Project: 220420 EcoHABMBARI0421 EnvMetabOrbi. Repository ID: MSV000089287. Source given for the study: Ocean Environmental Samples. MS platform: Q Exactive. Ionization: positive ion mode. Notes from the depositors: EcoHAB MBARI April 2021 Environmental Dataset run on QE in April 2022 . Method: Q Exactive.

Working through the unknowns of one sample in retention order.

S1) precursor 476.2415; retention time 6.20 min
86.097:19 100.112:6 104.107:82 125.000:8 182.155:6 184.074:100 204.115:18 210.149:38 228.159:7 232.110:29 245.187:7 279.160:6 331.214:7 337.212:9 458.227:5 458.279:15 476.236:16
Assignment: Main product ions: 232.110 C10H19NO3P+, 210.149 C12H20NO2+, 184.074 C5H15NO4P+, 125.000 C2H6O4P+, 104.107 C5H14NO+, 86.097 C5H12N+. Tentatively the lipid LPC 14:4;O (C22H38NO8P, [M+H]+). Estimated probability 0.52.

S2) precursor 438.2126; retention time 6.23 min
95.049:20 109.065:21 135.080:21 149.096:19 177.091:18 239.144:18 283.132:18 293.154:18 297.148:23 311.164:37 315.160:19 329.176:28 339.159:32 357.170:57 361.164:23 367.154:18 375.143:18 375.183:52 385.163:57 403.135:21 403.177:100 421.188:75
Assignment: Losses from the precursor: H2O + NH3 to 403.177. Fragments: 357.170 C21H25O5+, 339.159 C21H23O4+, 311.164 C20H23O3+. Likely formula C22H28O8 ([M+NH4]+, ion C22H32NO8+). Estimated probability 0.95.

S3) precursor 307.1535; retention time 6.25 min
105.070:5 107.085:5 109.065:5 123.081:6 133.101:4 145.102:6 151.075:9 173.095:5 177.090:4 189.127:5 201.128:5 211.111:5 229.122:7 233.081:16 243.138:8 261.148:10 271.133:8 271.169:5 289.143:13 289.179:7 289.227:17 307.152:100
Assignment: Losses from the precursor: H2O to 289.143, 2 H2O to 271.133, CH2O2 to 261.148, CH2O2 + H2O to 243.138. Low-mass fragments fit 145.102 C11H13+, 133.101 C10H13+, 123.081 C8H11O+, 109.065 C7H9O+, 107.085 C8H11+, 105.070 C8H9+. No confident formula. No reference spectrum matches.

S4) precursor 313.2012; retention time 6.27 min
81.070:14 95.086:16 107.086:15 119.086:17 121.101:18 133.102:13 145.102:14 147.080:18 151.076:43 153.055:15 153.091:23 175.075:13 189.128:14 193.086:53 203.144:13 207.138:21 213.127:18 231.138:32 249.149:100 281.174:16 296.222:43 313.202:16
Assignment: Losses from the precursor: CH4O to 281.174. Peaks explained: 249.149 C15H21O3+, 231.138 C15H19O2+, 151.076 C9H11O2+. Likely formula C17H28O5 ([M+H]+, ion C17H29O5+). Estimated probability 0.79.
Candidates for C17H28O5 [M+H]+, with the chance of each: Arteether, CCOC1OC2OC3(C)CCC4C(C)CCC(C1C)C24OO3 (0.11); methyl 9-(2-methoxy-3,4-dimethyl-5-oxofuran-2-yl)nonanoate, COC(=O)CCCCCCCCC1(OC)OC(=O)C(C)=C1C (0.10); not listed (0.79)

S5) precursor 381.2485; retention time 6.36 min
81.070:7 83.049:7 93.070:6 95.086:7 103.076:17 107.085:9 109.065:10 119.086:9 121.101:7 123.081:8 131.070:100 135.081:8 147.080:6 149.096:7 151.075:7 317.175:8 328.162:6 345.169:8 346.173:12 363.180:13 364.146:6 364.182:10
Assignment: Fragments: 131.070 C6H11O3+, 103.076 C5H11O2+. Best ion formula, uncertain: C18H37O8+. Estimated probability 0.59.

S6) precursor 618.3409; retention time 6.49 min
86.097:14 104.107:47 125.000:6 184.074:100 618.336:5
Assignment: Main product ions: 184.074 C5H15NO4P+, 104.107 C5H14NO+, 86.097 C5H12N+. Likely formula C30H52NO10P ([M+H]+, ion C30H53NO10P+). Class: Glycerophospholipids. Estimated probability 0.73.

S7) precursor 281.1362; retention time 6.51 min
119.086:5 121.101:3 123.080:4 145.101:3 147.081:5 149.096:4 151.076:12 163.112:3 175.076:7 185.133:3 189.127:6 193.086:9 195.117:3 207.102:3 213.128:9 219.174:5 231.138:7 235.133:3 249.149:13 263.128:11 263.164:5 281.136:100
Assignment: Best ion formula, uncertain: C13H22NaO5+. The call may need more than this one scan. Estimated probability 0.58.

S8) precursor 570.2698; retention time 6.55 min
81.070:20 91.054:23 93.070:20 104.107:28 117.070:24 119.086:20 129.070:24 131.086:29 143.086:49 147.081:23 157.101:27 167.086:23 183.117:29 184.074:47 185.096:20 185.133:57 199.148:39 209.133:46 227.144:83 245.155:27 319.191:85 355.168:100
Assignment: Low-mass fragments fit 157.101 C12H13+, 143.086 C11H11+, 131.086 C10H11+, 129.070 C10H9+, 117.070 C9H9+, 104.107 C5H14NO+, 93.070 C7H9+, 91.054 C7H7+. Commonly read as 104.107 (choline), 91.054 (benzyl or tropylium), though other structures fit. No confident formula. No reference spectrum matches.

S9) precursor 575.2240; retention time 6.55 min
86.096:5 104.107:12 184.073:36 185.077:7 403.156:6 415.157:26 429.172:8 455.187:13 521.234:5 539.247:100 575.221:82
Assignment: Losses from the precursor: HCl to 539.247. Low-mass fragments fit 104.107 C5H14NO+. No confident formula. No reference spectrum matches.

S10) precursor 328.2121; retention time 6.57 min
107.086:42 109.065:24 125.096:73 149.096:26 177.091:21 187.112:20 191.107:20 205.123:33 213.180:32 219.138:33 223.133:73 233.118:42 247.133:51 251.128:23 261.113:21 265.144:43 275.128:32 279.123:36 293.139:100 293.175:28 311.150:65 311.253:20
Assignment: Losses from the precursor: H2O + NH3 to 293.175. Fragments: 265.144 C15H21O4+, 247.133 C15H19O3+, 223.133 C13H19O3+, 125.096 C8H13O+. Likely formula C17H26O5 ([M+NH4]+, ion C17H30NO5+). Estimated probability 0.84.

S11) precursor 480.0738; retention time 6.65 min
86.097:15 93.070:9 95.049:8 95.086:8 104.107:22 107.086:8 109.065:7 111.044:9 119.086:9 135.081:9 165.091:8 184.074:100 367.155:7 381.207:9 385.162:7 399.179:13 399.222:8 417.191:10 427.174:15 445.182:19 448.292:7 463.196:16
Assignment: Low-mass fragments fit 165.091 C10H13O2+, 119.086 C9H11+, 111.044 C6H7O2+, 107.086 C8H11+, 104.107 C5H14NO+, 95.049 C6H7O+, 93.070 C7H9+, 86.097 C5H12N+. Commonly read as 104.107 (choline), though other structures fit. No confident formula. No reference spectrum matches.

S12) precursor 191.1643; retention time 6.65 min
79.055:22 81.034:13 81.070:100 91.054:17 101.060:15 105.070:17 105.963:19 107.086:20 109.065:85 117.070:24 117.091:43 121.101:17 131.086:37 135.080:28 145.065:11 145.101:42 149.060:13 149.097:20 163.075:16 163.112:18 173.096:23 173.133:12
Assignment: Fragment formulas: 121.101 C9H13+, 117.091 C6H13O2+, 107.086 C8H11+, 101.060 C5H9O2+, 81.070 C6H9+, 79.055 C6H7+. Likely formula C10H22O3 ([M+H]+, ion C10H23O3+).

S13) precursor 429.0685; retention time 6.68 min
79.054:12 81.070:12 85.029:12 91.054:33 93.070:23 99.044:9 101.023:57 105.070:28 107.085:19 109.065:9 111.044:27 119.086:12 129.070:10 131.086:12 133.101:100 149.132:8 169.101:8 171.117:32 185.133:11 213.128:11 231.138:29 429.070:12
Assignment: Low-mass fragments fit 171.117 C13H15+, 133.101 C10H13+, 111.044 C6H7O2+, 107.085 C8H11+, 105.070 C8H9+, 101.023 C4H5O3+, 93.070 C7H9+, 91.054 C7H7+. Commonly read as 91.054 (benzyl or tropylium), though other structures fit. No confident formula. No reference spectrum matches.

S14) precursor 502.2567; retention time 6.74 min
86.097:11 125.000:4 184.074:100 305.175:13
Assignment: Fragments: 305.175 C18H25O4+, 184.074 C5H15NO4P+, 125.000 C2H6O4P+, 86.097 C5H12N+. Probably PC 16:4, C24H40NO8P, as [M+H]+. Estimated probability 0.76.

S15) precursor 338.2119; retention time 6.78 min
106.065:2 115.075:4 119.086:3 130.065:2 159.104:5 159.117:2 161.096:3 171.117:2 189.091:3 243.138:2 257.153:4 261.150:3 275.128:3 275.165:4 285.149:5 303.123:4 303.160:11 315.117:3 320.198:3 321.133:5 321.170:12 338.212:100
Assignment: Low-mass fragments fit 171.117 C13H15+, 159.117 C12H15+, 130.065 C9H8N+, 119.086 C9H11+, 115.075 C6H11O2+, 106.065 C7H8N+. Commonly read as 130.065 (indole methylene), though other structures fit. No confident formula. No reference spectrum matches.
